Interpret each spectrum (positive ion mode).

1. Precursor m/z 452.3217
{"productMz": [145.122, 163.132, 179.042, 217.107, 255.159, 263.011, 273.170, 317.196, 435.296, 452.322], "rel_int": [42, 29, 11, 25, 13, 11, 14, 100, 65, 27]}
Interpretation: Tentative composition C22H46NO8+. Retention 1368 s.

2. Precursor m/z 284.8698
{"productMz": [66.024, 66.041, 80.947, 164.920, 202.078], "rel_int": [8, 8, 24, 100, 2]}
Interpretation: Likely inorganic or metal-containing ion. Retention 1347 s.

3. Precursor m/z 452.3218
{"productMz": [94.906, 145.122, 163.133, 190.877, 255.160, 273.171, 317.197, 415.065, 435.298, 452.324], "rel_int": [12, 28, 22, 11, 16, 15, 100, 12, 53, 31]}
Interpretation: Low-mass fragments fit 163.133 C8H19O3+, 145.122 C8H17O2+. Retention 1371 s.

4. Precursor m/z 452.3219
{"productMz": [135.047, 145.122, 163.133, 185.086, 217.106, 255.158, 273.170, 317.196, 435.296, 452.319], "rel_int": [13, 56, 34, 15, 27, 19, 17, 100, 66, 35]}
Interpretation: Tentative composition C22H46NO8+. Retention 1365 s.

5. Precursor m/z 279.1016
{"productMz": [80.948, 149.023, 164.921, 202.078, 223.076, 251.070], "rel_int": [28, 12, 59, 2, 40, 100], "annotation": ["", "C8H5O3+ (loss of C10H10)", "", "", "C15H11O2+ (loss of C3H4O)", "C16H11O3+ (loss of C2H4)"]}
Interpretation: Tentative composition C18H15O3+. Retention 1347 s.

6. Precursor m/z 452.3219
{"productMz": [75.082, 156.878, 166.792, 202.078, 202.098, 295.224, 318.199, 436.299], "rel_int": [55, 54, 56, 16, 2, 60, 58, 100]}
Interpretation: Tentative composition C22H46NO8+. A better scan would help confirm this. Some main peaks are unassigned, so the spectrum may be mixed. Retention 1360 s.

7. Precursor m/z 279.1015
{"productMz": [72.084, 80.948, 112.848, 115.967, 116.099, 124.996, 149.024, 164.920, 223.076, 251.070], "rel_int": [9, 48, 10, 9, 9, 10, 13, 45, 32, 100], "annotation": ["", "", "", "", "", "", "C8H5O3+ (loss of C10H10)", "", "C15H11O2+ (loss of C3H4O)", "C16H11O3+ (loss of C2H4)"]}
Interpretation: Tentative composition C18H15O3+. This spectrum alone may not be enough to confirm it. Retention 1350 s.
Possible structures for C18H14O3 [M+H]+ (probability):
18% 2-ethoxy-3-phenylnaphthalene-1,4-dione, CCOC1=C(c2ccccc2)C(=O)c2ccccc2C1=O
82% none of these

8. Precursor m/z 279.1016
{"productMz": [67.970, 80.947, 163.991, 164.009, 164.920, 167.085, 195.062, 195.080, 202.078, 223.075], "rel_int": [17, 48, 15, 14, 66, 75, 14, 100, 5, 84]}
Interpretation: Formula candidates: C18H15O3+, score 0.90. Assuming C18H15O3+: fragment formulas: 223.075 C15H11O2+, 195.080 C14H11O+, 167.085 C13H11+. Retention 1353 s.

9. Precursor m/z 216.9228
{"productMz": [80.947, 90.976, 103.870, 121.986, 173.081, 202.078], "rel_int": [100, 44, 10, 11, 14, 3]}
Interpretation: Probably not a sample metabolite as such: salt cluster ion, C2H2O4ClNa4+. Retention 1361 s.

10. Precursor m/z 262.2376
{"productMz": [80.947, 158.154, 164.920, 202.078, 202.180], "rel_int": [76, 53, 21, 5, 100], "annotation": ["", "C9H20NO+ (loss of C5H12O2)", "", "", "C11H24NO2+ (loss of C3H8O)"]}
Interpretation: C14H32NO3+; most likely C14H31NO3 as [M+H]+. No structure assigned. Retention 1363 s.
Possible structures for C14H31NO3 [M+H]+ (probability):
9% 2-ethoxy-N,N-bis(2-propan-2-yloxyethyl)ethanamine, CCOCCN(CCOC(C)C)CCOC(C)C
8% CCCOCCN(CCOCC)CCOCCC (in silico)
83% none of these

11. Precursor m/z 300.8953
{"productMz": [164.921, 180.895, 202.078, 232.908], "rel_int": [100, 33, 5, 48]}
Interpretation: Likely inorganic or metal-containing ion. Retention 1348 s.

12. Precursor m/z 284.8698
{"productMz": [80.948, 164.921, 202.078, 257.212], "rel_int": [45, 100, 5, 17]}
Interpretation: Likely inorganic or metal-containing ion. Retention 1353 s.

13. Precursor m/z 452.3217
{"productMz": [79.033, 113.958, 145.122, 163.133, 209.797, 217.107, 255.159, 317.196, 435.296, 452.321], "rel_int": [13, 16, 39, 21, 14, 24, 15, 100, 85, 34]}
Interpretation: Tentative composition C22H46NO8+. Retention 1380 s.

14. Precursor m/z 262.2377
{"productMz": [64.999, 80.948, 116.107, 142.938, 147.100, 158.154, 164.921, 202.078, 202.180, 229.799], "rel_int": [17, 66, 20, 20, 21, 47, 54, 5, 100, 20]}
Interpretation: C14H32NO3+; most likely C14H31NO3 as [M+H]+. No structure assigned. Some main peaks are unassigned, so the spectrum may be mixed. Retention 1360 s.

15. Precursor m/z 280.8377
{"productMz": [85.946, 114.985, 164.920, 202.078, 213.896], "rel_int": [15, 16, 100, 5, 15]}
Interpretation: Likely inorganic or metal-containing ion. Retention 1348 s.

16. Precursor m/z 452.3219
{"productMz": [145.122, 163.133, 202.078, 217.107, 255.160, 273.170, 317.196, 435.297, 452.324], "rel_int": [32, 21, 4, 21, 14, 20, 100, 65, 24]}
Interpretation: Tentative composition C22H46NO8+. Retention 1359 s.

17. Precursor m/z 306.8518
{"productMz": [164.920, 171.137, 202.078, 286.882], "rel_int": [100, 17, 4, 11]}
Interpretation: Likely inorganic or metal-containing ion. Retention 1350 s.

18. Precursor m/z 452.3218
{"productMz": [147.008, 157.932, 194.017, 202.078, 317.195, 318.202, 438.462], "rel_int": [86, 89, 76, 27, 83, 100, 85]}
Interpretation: Tentative composition C22H46NO8+. A better scan would help confirm this. Some main peaks are unassigned, so the spectrum may be mixed. Retention 1372 s.

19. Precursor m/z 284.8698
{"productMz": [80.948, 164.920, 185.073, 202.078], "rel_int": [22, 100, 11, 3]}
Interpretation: Likely inorganic or metal-containing ion. Retention 1350 s.

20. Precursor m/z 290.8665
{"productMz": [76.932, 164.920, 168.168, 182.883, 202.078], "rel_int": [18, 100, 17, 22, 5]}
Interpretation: Likely inorganic or metal-containing ion. Retention 1358 s.

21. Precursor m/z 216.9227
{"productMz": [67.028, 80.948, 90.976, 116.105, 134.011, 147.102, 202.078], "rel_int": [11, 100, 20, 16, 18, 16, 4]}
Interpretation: Probably not a sample metabolite as such: salt cluster ion, C2H2O4ClNa4+. A better scan would help confirm this. Retention 1367 s.

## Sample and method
Instrument: Orbitrap ID-X
Method: reverse phase, positive mode, MS/MS without DDA, Orbitrap ID-X
Run type: pooled QC
Project: Komagataella phaffii lipids RP IDX
Tags: yeast, RP, lipids
